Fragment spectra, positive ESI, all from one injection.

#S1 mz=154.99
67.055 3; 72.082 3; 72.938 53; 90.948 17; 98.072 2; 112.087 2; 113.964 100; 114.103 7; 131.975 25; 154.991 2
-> Likely inorganic or metal-containing ion. Elutes at 7.6 min.

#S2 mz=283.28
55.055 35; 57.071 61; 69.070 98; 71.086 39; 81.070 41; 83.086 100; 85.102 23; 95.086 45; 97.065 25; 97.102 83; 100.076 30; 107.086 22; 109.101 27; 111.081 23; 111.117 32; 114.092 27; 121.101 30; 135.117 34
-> Small ions: 83.086 C6H11+, 81.070 C6H9+, 71.086 C5H11+, 69.070 C5H9+. Elutes at 7.6 min.

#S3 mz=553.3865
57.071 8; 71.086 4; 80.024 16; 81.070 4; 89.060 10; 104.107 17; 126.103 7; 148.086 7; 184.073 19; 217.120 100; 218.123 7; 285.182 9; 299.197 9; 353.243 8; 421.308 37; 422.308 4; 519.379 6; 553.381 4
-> Small ions: 126.103 C6H12N3+, 104.107 C5H14NO+, 89.060 C4H9O2+. Elutes at 7.5 min.

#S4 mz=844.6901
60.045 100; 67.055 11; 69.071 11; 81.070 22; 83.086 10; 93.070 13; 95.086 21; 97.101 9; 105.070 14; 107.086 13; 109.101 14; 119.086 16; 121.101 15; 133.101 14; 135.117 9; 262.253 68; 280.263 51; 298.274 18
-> Small ions: 135.117 C10H15+, 133.101 C10H13+, 121.101 C9H13+, 119.086 C9H11+, 109.101 C8H13+, 107.086 C8H11+, 105.070 C8H9+, 97.101 C7H13+, 95.086 C7H11+, 93.070 C7H9+, 83.086 C6H11+, 81.070 C6H9+, 67.055 C5H7+. Elutes at 7.6 min.

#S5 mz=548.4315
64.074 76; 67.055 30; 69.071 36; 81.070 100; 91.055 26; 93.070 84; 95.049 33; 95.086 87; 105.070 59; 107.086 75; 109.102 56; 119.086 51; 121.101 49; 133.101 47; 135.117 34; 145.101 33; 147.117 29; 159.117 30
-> Small ions: 159.117 C12H15+, 147.117 C11H15+, 145.101 C11H13+, 135.117 C10H15+, 133.101 C10H13+, 121.101 C9H13+, 119.086 C9H11+, 109.102 C8H13+, 107.086 C8H11+, 105.070 C8H9+, 95.086 C7H11+, 95.049 C6H7O+, 93.070 C7H9+, 91.055 C7H7+, 81.070 C6H9+, 67.055 C5H7+. Elutes at 7.6 min.

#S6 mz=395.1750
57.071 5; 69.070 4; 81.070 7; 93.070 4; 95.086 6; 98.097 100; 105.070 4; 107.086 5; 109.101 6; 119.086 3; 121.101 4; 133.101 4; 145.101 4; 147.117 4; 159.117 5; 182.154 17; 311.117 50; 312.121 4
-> Small ions: 109.101 C8H13+, 98.097 C6H12N+, 95.086 C7H11+, 81.070 C6H9+. Elutes at 7.6 min.

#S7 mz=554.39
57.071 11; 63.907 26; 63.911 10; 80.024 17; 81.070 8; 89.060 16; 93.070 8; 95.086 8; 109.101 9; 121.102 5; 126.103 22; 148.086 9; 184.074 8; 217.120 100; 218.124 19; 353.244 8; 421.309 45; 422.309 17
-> Small ions: 126.103 C6H12N3+, 109.101 C8H13+, 95.086 C7H11+, 93.070 C7H9+, 81.070 C6H9+. Elutes at 7.5 min.

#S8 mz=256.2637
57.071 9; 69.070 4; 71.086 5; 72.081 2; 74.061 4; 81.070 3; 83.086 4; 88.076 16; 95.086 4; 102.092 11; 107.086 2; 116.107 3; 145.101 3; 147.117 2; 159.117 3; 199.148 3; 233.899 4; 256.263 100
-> Small ions: 116.107 C6H14NO+, 102.092 C5H12NO+, 88.076 C4H10NO+, 83.086 C6H11+, 74.061 C3H8NO+, 72.081 C4H10N+, 71.086 C5H11+, 69.070 C5H9+. Elutes at 7.6 min.

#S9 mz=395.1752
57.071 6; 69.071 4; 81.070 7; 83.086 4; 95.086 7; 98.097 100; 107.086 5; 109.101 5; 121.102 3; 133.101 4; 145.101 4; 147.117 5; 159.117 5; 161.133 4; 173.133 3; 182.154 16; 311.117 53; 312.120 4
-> Small ions: 159.117 C12H15+, 147.117 C11H15+, 109.101 C8H13+, 107.086 C8H11+, 98.097 C6H12N+, 95.086 C7H11+, 81.070 C6H9+. Elutes at 7.5 min.

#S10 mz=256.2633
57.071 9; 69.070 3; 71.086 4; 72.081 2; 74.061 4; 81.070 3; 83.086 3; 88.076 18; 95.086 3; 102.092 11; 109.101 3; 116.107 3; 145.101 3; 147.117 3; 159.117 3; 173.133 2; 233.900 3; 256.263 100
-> Small ions: 116.107 C6H14NO+, 102.092 C5H12NO+, 88.076 C4H10NO+, 83.086 C6H11+, 74.061 C3H8NO+, 72.081 C4H10N+, 71.086 C5H11+, 69.070 C5H9+. Elutes at 7.6 min.

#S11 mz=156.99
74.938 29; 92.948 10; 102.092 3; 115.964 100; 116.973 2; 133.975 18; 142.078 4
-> Likely inorganic or metal-containing ion. Elutes at 7.6 min.

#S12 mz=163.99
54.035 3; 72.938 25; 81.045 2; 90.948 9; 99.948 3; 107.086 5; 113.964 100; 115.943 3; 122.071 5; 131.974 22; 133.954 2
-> Likely inorganic or metal-containing ion. Elutes at 7.6 min.

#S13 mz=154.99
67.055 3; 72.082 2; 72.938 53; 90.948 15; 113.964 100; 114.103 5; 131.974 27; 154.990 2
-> Likely inorganic or metal-containing ion. Elutes at 7.5 min.

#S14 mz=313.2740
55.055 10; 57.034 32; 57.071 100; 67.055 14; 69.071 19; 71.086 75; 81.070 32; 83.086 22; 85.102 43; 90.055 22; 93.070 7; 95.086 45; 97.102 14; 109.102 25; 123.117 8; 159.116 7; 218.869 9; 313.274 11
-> Small ions: 123.117 C9H15+, 109.102 C8H13+, 97.102 C7H13+, 95.086 C7H11+, 93.070 C7H9+, 90.055 C3H8NO2+, 85.102 C6H13+, 83.086 C6H11+, 81.070 C6H9+. Elutes at 7.5 min.

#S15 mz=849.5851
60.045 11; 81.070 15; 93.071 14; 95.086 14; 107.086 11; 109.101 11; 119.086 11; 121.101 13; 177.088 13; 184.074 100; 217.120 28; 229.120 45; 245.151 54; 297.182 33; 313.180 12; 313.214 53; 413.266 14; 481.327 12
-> Small ions: 121.101 C9H13+, 109.101 C8H13+, 107.086 C8H11+, 95.086 C7H11+, 81.070 C6H9+, 60.045 C2H6NO+. Elutes at 7.6 min.

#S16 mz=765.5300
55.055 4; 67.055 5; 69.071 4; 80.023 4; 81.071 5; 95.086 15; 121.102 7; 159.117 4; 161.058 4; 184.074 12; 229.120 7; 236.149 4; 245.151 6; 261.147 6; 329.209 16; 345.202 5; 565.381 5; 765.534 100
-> Small ions: 159.117 C12H15+, 121.102 C9H13+, 95.086 C7H11+, 67.055 C5H7+. Elutes at 7.5 min.

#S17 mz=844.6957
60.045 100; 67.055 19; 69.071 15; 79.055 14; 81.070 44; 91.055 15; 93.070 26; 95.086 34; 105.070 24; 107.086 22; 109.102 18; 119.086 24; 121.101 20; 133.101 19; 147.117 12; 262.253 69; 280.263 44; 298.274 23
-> Small ions: 147.117 C11H15+, 133.101 C10H13+, 121.101 C9H13+, 119.086 C9H11+, 109.102 C8H13+, 107.086 C8H11+, 105.070 C8H9+, 95.086 C7H11+, 93.070 C7H9+, 91.055 C7H7+, 81.070 C6H9+, 79.055 C6H7+. Elutes at 7.6 min.

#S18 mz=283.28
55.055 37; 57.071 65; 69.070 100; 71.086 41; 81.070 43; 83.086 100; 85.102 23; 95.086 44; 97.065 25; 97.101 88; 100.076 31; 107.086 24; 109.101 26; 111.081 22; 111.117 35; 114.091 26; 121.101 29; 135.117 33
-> Small ions: 83.086 C6H11+, 81.070 C6H9+, 71.086 C5H11+, 69.070 C5H9+. Elutes at 7.5 min.

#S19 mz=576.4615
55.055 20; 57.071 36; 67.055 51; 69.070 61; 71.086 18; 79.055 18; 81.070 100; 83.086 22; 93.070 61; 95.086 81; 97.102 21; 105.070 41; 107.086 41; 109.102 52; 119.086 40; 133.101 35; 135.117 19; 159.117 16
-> Small ions: 159.117 C12H15+, 135.117 C10H15+, 119.086 C9H11+, 109.102 C8H13+, 107.086 C8H11+, 105.070 C8H9+, 97.102 C7H13+, 95.086 C7H11+, 93.070 C7H9+, 83.086 C6H11+, 81.070 C6H9+, 79.055 C6H7+, 71.086 C5H11+, 69.070 C5H9+, 67.055 C5H7+. Elutes at 7.6 min.

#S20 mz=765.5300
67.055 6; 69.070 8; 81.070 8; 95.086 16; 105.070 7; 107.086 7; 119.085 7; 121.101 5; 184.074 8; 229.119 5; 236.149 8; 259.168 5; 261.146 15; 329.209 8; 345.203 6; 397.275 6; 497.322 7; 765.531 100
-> Small ions: 121.101 C9H13+, 119.085 C9H11+, 107.086 C8H11+, 105.070 C8H9+, 95.086 C7H11+, 81.070 C6H9+, 69.070 C5H9+, 67.055 C5H7+. Elutes at 7.6 min.

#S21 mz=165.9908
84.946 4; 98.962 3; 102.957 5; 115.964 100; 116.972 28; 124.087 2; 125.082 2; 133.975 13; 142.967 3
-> Likely inorganic or metal-containing ion. Elutes at 7.5 min.

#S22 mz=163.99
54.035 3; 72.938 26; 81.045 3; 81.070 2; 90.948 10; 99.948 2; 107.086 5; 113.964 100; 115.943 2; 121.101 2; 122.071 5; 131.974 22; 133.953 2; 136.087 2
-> Likely inorganic or metal-containing ion. Elutes at 7.6 min.

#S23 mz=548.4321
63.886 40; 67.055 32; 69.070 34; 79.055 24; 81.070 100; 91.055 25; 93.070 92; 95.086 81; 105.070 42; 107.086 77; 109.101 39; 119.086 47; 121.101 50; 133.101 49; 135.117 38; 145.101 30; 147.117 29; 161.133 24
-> Small ions: 161.133 C12H17+, 147.117 C11H15+, 145.101 C11H13+, 135.117 C10H15+, 133.101 C10H13+, 121.101 C9H13+, 119.086 C9H11+, 109.101 C8H13+, 107.086 C8H11+, 105.070 C8H9+, 95.086 C7H11+, 93.070 C7H9+, 91.055 C7H7+, 81.070 C6H9+, 79.055 C6H7+, 69.070 C5H9+. Elutes at 7.5 min.

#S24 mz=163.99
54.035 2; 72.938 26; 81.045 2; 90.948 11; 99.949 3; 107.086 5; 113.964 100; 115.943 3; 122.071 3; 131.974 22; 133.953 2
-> Likely inorganic or metal-containing ion. Elutes at 7.5 min.

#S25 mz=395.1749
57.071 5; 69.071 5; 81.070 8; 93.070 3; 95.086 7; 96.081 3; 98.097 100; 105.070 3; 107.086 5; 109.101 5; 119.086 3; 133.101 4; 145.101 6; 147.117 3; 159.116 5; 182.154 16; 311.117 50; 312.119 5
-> Small ions: 145.101 C11H13+, 98.097 C6H12N+, 95.086 C7H11+, 81.070 C6H9+. Elutes at 7.6 min.

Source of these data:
Organism or sample type: Euphorbiaceae
MS platform: Q-Exactive Plus
Preparation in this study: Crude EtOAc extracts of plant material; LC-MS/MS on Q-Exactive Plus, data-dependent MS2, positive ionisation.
Material: plant crude extract
Setting: New Caledonia
Method: Q-Exactive Plus, ddMS2, positive mode
Extract: ethyl acetate
Study: New Caledonian Euphorbiaceae part2
MassIVE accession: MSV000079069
